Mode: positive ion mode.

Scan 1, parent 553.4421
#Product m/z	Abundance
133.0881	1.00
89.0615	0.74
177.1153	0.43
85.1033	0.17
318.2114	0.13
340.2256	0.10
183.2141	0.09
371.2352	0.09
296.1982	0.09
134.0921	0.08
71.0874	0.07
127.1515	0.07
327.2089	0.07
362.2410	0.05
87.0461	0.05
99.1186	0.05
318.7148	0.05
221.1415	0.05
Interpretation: Tentative composition C28H61N2O8+. This ion alone may not settle the call. (p = 0.58). Retention time: 7.4 min.

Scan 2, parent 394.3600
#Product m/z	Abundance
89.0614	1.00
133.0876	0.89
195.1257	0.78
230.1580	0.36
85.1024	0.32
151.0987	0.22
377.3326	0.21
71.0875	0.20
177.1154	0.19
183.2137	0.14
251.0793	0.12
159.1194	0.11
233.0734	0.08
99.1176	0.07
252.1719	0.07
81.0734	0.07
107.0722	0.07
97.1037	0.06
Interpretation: Losses from the precursor: NH3 to 377.3326. Low-mass fragments fit 99.1176 C7H15+. Retention time: 7.6 min.

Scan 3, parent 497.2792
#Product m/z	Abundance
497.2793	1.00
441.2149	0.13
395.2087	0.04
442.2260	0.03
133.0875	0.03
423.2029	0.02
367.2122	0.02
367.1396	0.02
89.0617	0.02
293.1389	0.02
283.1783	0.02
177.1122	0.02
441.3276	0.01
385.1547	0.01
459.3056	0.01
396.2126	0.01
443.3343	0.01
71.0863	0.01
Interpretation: Losses from the precursor: C4H8 to 441.2149. Low-mass fragments fit 71.0863 C5H11+. Retention time: 7.7 min.

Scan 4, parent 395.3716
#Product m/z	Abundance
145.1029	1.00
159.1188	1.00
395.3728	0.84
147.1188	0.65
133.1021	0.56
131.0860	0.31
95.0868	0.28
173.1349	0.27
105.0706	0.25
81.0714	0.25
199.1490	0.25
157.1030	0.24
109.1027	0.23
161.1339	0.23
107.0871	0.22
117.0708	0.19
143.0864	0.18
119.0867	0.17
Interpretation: Low-mass fragments fit 143.0864 C11H11+, 133.1021 C10H13+, 131.0860 C10H11+, 117.0708 C9H9+, 105.0706 C8H9+. Retention time: 7.8 min.

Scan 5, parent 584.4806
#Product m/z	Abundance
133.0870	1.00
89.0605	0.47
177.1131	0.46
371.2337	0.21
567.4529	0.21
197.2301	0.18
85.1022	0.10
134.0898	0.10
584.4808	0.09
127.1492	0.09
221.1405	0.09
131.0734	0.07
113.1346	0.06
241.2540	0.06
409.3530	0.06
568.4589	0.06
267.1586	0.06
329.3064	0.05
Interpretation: Losses from the precursor: NH3 to 567.4529. Low-mass fragments fit 127.1492 C9H19+, 89.0605 C4H9O2+, 85.1022 C6H13+. Retention time: 7.9 min.

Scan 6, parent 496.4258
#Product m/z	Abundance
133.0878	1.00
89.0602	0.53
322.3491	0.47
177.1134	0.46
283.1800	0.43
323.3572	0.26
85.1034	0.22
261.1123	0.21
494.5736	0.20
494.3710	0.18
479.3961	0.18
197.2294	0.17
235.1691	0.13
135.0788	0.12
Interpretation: Losses from the precursor: NH3 to 479.3961. Low-mass fragments fit 89.0602 C4H9O2+. Retention time: 7.9 min.

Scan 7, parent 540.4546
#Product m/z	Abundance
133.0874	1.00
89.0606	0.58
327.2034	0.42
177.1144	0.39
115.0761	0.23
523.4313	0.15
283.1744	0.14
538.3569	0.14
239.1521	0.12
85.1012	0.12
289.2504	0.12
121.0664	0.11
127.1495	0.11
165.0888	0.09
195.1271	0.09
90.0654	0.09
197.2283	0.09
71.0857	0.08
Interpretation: Low-mass fragments fit 115.0761 C6H11O2+, 89.0606 C4H9O2+, 85.1012 C6H13+, 71.0857 C5H11+. Retention time: 8.0 min.

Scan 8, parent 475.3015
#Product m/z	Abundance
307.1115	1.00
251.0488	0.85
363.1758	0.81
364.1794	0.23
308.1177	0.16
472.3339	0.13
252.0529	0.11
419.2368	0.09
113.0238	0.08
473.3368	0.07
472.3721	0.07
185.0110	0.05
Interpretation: Ion C28H44O4P+, likely [M+H]+ of C28H43O4P; structure open. Retention time: 8.1 min.

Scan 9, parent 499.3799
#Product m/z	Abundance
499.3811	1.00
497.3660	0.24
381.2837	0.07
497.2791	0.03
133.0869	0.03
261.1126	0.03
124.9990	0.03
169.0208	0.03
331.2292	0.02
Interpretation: Tentative composition C32H51O4+. A better scan would help confirm this. Retention time: 8.3 min.

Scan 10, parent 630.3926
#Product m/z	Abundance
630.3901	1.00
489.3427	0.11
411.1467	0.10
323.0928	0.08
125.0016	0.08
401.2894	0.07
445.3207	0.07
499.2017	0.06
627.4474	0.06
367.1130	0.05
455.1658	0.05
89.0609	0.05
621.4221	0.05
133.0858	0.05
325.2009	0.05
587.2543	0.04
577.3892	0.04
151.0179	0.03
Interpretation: Low-mass fragments fit 89.0609 C4H9O2+. Retention time: 8.3 min.

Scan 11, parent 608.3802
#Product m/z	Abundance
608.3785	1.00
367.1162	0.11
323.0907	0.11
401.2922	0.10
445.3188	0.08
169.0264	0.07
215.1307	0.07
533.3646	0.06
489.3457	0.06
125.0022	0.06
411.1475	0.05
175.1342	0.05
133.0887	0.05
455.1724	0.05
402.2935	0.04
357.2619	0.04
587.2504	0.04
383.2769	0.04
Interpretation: Not annotated. Retention time: 8.3 min.

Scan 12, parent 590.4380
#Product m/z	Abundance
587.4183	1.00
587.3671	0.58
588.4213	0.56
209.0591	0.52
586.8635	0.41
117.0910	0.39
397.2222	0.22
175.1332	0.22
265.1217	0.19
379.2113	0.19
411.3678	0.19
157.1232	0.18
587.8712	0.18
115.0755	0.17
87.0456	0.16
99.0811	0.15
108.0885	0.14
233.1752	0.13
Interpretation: Low-mass fragments fit 157.1232 C9H17O2+, 99.0811 C6H11O+. Retention time: 8.4 min.

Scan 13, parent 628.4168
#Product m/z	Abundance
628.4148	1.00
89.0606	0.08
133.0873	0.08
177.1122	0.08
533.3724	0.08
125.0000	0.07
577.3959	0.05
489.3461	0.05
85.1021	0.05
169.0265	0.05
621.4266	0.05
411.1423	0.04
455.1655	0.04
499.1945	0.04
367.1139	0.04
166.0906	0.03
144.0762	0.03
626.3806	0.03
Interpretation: Low-mass fragments fit 89.0606 C4H9O2+, 85.1021 C6H13+. Retention time: 8.4 min.

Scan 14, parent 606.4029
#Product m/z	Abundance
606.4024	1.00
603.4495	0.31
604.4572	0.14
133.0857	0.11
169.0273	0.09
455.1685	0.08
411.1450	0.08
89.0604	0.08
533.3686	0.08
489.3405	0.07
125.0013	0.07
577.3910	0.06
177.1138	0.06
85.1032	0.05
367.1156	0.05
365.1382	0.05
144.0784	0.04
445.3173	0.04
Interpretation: Low-mass fragments fit 89.0604 C4H9O2+. Retention time: 8.5 min.

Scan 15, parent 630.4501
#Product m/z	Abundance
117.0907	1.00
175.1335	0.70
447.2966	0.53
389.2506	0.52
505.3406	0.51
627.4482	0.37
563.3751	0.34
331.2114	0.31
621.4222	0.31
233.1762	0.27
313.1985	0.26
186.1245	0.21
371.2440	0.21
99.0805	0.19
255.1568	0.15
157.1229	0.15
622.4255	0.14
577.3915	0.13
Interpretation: Low-mass fragments fit 157.1229 C9H17O2+. Retention time: 8.6 min.

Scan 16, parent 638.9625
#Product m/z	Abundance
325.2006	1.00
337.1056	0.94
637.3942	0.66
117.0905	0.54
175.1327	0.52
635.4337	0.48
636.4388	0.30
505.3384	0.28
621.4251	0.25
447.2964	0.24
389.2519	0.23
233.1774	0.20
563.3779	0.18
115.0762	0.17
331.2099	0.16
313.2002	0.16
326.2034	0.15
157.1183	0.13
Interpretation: Low-mass fragments fit 115.0762 C6H11O2+. Retention time: 8.6 min.

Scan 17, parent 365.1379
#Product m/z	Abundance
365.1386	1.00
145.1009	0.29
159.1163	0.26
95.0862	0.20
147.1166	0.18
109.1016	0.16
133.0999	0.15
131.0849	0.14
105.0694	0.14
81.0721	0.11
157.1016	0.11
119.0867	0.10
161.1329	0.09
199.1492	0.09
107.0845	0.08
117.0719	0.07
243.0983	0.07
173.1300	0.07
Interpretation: Tentative composition C22H21O5+. (p = 0.64). Retention time: 8.8 min.
Peaks: m/z 95.0862 C7H11+ | m/z 105.0694 C8H9+ | m/z 107.0845 C8H11+ | m/z 109.1016 C8H13+ | m/z 131.0849 C10H11+ | m/z 133.0999 C10H13+ | m/z 145.1009 C11H13+ | m/z 147.1166 C11H15+ | m/z 157.1016 C12H13+ | m/z 159.1163 C12H15+ | m/z 365.1386 C22H21O5+ precursor

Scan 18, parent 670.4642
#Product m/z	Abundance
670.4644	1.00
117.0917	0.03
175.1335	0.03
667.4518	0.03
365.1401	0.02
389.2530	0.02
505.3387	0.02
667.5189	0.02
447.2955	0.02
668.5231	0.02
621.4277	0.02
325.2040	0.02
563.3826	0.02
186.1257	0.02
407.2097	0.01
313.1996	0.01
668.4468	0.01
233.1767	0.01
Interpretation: Low-mass fragments fit 117.0917 C6H13O2+. Retention time: 8.8 min.

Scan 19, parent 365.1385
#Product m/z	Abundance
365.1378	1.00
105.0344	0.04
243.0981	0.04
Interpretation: Tentative composition C20H22NaO5+. (p = 0.63). Retention time: 8.9 min.
Peaks: m/z 105.0344 C7H5O+ | m/z 243.0981 C13H16NaO3+ | m/z 365.1378 C20H22NaO5+ precursor
Chance of each structure for C20H22O5 [M+Na]+: Di(propylene glycol) dibenzoate, CC(COCC(C)OC(=O)c1ccccc1)OC(=O)c1ccccc1 (29%) | 2-(2-benzoyloxypropoxy)propyl benzoate, CC(COC(=O)c1ccccc1)OCC(C)OC(=O)c1ccccc1 (9%) | 3-(3-benzoyloxypropoxy)propyl benzoate, O=C(OCCCOCCCOC(=O)c1ccccc1)c1ccccc1 (6%) | [2-(benzoyloxymethyl)-2-(hydroxymethyl)butyl] benzoate, CCC(CO)(COC(=O)c1ccccc1)COC(=O)c1ccccc1 (5%) | something else (51%)

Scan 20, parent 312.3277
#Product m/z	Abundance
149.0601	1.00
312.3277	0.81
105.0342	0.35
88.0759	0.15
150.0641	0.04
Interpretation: Ion formula C20H42NO+; adduct and structure open. A better scan would help confirm this. Retention time: 8.9 min.

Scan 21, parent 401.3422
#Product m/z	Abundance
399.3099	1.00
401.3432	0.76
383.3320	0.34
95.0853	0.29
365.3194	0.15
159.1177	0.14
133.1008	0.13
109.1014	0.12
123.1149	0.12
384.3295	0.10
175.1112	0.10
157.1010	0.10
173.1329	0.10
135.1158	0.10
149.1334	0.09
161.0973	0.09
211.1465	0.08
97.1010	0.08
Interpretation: Ion formula C27H45O2+; adduct and structure open. A better scan would help confirm this. Retention time: 9.0 min.

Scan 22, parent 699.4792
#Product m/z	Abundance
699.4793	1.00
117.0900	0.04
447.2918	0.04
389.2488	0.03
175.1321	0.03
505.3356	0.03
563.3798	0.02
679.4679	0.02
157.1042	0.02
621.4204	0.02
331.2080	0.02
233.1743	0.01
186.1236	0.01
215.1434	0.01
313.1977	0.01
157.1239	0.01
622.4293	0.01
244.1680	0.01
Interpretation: No confident match or formula. Retention time: 9.0 min.

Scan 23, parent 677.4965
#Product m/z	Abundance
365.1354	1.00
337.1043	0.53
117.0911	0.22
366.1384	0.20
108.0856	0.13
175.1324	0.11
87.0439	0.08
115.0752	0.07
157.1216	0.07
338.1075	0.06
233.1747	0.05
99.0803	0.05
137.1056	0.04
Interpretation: Formula candidates: C38H70NaO8+ (score 0.18, explains 83%). Low-mass fragments fit 87.0439 C4H7O2+. Retention time: 9.0 min.

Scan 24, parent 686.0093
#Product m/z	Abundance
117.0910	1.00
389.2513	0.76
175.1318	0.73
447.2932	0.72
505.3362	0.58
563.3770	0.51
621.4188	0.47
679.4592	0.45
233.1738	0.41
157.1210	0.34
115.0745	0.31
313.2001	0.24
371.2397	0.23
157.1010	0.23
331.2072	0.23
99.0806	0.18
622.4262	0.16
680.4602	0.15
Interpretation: Low-mass fragments fit 157.1010 C12H13+. Retention time: 9.0 min.

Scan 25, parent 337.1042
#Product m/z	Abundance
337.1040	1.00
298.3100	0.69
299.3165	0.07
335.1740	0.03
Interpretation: Tentative composition C18H18NaO5+. A better scan would help confirm this. Retention time: 9.1 min.

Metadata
Sample origin: Homo sapiens
Acquired on: maXis
Study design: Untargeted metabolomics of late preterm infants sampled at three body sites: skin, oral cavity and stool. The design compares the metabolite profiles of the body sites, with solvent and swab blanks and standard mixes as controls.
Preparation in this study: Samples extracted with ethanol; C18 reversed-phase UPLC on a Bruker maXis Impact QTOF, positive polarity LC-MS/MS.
Clinical group: healthy late preterm infant
Method: C18 RP-UPLC maXis Impact positive mode
Material: feces
Tags: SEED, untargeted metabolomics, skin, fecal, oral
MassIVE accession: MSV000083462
